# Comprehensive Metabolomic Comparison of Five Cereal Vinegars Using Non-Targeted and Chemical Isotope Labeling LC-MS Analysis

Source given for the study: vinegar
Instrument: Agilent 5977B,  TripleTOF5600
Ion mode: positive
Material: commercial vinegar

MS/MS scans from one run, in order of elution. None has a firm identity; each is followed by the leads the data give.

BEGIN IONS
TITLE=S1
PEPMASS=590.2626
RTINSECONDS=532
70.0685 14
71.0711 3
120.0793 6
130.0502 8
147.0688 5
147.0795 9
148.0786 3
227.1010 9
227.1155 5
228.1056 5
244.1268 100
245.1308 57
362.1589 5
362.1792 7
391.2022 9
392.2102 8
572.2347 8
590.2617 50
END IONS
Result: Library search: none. Candidate ion formulas, none certain: C31H39F3N3O3S+, score 0.22. Low-mass fragments fit 130.0502 C5H8NO3+.

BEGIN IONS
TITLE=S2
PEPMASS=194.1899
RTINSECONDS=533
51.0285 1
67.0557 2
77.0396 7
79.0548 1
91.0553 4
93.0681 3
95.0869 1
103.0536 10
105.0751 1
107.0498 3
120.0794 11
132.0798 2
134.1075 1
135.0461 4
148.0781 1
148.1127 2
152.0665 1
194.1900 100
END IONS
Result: Tentative composition C13H24N+.

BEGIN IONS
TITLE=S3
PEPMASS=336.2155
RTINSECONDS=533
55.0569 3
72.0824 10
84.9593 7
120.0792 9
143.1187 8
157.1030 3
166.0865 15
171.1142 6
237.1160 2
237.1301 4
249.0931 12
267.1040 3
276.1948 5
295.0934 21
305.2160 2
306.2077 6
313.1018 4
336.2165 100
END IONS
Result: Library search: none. No confident formula. Precursor loses CH2O to 306.2077, C2H4O2 to 276.1948. Low-mass fragments fit 143.1187 C7H15N2O+.

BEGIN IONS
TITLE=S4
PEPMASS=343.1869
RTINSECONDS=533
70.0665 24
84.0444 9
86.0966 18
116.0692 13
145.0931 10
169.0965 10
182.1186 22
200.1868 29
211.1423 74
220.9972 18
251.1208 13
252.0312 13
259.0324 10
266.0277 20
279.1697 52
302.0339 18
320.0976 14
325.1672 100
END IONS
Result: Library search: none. No confident formula. Low-mass fragments fit 86.0966 C5H12N+, 84.0444 C4H6NO+. Possible markers: 86.0966 (leucine or isoleucine immonium).

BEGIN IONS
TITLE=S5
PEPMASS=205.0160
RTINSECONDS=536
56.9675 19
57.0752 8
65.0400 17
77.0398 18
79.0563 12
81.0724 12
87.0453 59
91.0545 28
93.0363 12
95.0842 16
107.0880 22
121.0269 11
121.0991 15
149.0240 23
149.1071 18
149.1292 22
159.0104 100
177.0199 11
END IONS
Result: Ion C7H9O5S+, likely [M+H]+ of C7H8O5S; structure open.

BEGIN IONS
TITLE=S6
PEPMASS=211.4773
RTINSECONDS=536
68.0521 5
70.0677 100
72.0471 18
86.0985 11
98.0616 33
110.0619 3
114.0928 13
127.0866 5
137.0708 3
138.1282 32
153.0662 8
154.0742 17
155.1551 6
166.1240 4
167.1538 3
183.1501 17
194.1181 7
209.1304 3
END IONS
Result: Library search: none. No confident formula.

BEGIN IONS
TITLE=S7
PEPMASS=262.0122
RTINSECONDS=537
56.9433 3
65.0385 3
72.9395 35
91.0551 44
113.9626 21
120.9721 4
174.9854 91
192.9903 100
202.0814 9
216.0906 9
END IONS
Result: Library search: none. Candidate ion formulas, none certain: C7H8N3O6S+, score 0.52. If right, neutral C7H7N3O6S, [M+H]+.

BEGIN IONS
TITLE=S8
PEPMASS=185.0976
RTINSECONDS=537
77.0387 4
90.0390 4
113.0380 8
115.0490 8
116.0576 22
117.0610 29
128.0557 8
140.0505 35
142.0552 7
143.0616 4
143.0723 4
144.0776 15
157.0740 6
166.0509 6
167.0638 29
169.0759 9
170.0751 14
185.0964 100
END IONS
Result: Tentative composition C12H11N2+. The selected precursor is its M+2 isotope peak.

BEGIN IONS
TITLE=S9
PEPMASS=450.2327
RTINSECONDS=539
69.0690 1
70.0669 19
84.0465 3
86.0961 6 C5H12N+
93.0726 1
120.0771 1
120.0834 3
144.0834 3
166.0889 2
197.1248 7 C5H17N4O4+
197.1352 3
205.0858 2
214.9708 4
215.0867 1
221.0972 2
226.1178 100 C10H16N3O3+
228.1360 2
432.2233 2
END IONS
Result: Tentative composition C21H32N5O6+. Confidence 0.62.

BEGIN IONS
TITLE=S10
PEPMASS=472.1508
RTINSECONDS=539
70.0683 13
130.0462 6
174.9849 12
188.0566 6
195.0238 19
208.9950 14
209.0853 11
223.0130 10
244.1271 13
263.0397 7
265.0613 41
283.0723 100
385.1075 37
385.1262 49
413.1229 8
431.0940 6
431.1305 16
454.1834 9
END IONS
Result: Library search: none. No confident formula.

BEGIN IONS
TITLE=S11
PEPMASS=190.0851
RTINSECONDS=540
77.0400 9
89.0383 4
91.0552 4
103.0533 6 C8H7+
105.0609 3
115.0516 6
117.0580 26 C8H7N+•
118.0656 4
130.0640 20
131.0717 18
132.0812 100 C9H10N+
146.0592 9 C9H8NO+
147.0654 17
160.0749 38 C10H10NO+
161.0833 72 C10H11NO+•
162.0887 17
162.0953 5
190.0859 44 C11H12NO2+ precursor
END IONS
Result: Ion C11H12NO2+, likely [M+H]+ of C11H11NO2; structure open. Confidence 0.88.

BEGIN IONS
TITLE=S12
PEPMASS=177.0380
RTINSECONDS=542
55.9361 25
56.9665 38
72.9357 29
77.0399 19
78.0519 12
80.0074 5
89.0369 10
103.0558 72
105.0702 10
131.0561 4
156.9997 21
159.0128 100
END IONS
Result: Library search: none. No confident formula. Low-mass fragments fit 105.0702 C8H9+, 77.0399 C6H5+.

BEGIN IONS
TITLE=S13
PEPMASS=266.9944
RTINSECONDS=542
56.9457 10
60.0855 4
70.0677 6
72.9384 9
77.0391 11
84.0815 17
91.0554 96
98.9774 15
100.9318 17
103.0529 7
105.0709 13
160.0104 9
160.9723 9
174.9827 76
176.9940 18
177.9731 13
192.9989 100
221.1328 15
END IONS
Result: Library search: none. No confident formula. Low-mass fragments fit 77.0391 C6H5+.

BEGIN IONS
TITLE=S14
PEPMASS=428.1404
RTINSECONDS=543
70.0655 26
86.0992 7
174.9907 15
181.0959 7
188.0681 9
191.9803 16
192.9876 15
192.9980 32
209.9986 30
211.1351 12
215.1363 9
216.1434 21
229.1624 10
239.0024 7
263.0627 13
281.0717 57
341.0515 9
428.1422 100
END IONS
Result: Composition C19H23N3NaO7+; not identified further. This ion alone may not settle the call.

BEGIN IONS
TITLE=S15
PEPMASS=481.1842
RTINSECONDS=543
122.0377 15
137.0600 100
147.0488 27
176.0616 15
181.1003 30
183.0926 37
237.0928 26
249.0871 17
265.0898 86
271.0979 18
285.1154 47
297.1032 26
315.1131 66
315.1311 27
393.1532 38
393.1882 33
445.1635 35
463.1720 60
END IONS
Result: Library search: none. Candidate ion formulas, none certain: C26H26N4NaO4+, score 0.08. Precursor loses 2 H2O to 445.1635.

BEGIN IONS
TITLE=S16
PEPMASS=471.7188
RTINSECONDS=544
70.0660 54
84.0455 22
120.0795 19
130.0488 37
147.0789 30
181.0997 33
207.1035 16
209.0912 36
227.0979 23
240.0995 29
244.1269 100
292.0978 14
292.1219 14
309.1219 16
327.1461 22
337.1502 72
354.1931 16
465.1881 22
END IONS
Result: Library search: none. No confident formula. Low-mass fragments fit 84.0455 C4H6NO+, 70.0660 C4H8N+. Possible markers: 84.0455 (glutamate or glutamine fragment), 70.0660 (proline immonium).

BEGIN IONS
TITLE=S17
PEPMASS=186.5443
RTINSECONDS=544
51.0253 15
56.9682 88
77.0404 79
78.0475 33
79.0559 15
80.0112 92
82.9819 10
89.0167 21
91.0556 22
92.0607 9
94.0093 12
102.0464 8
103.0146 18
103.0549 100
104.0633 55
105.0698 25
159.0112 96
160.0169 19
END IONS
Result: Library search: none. No confident formula.

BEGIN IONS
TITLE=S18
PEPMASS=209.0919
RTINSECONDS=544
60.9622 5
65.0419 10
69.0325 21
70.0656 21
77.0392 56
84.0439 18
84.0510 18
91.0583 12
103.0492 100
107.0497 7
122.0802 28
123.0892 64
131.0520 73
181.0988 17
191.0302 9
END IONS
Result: Tentative composition C10H13N2O3+. May be an in-source fragment.

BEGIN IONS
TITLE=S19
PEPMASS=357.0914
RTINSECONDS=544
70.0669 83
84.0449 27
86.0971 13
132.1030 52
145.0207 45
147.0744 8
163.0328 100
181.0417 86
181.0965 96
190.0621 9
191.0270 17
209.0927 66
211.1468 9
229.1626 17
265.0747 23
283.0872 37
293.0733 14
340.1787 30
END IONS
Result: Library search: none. No confident formula. Low-mass fragments fit 132.1030 C6H14NO2+, 86.0971 C5H12N+, 84.0449 C4H6NO+. Possible markers: 84.0449 (glutamate or glutamine fragment).

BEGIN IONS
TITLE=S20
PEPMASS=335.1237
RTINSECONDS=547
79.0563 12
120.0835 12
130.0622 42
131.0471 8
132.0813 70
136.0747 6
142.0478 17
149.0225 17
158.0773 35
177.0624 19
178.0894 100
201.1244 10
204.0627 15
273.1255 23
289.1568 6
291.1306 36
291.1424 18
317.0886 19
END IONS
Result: Ion C16H19N2O6+, likely [M+H]+ of C16H18N2O6; structure open.

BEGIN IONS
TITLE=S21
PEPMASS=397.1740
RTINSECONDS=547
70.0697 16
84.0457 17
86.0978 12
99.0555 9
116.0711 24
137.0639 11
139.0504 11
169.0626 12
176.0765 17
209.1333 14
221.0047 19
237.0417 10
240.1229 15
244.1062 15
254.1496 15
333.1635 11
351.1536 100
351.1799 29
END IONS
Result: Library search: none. No confident formula. Low-mass fragments fit 116.0711 C5H10NO2+, 99.0555 C4H7N2O+, 84.0457 C4H6NO+. Possible markers: 84.0457 (glutamate or glutamine fragment).

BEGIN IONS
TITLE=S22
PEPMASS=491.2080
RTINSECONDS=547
70.0658 1 C4H8N+
120.0757 2 C3H10N3O2+
144.0996 2
215.1445 5 C15H19O+
218.0616 3
251.1339 13 C8H19N4O5+
263.0591 3
281.0496 3 C8H10N4NaO6+
281.0771 10
296.0999 3 C14H15N3NaO3+
342.1059 4 C15H17N3NaO5+
359.1053 2
378.1313 13
427.1562 1
445.1993 4
468.6788 4
482.6686 4
491.2082 100 C21H32N4NaO8+ precursor
END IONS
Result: Ion C21H32N4NaO8+, likely [M+Na]+ of C21H32N4O8; structure open. This ion alone may not settle the call. Confidence 0.78.

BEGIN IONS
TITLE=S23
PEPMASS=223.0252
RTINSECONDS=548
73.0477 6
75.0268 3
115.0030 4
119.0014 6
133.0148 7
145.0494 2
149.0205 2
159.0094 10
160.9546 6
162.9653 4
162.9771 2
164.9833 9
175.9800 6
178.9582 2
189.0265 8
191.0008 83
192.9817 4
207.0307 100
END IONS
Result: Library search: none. No confident formula. Precursor loses CH4O to 191.0008, CH2O2 + H2O to 159.0094.

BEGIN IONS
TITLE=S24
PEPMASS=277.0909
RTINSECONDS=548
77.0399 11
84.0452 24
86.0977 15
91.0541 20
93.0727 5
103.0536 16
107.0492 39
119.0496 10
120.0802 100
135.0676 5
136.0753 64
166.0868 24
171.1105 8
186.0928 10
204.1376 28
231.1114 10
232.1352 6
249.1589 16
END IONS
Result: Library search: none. No confident formula. Low-mass fragments fit 91.0541 C7H7+, 86.0977 C5H12N+, 84.0452 C4H6NO+. Possible markers: 91.0541 (benzyl or tropylium), 84.0452 (glutamate or glutamine fragment).

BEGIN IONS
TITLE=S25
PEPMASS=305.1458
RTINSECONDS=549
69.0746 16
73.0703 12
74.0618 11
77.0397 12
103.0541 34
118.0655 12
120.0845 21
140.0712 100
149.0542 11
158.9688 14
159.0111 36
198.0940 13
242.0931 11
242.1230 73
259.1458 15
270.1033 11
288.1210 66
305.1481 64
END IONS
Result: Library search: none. Candidate ion formulas, none certain: C14H22N2NaO4+, score 0.23. Precursor loses NH3 to 288.1210. Low-mass fragments fit 118.0655 C8H8N+, 103.0541 C8H7+, 77.0397 C6H5+.
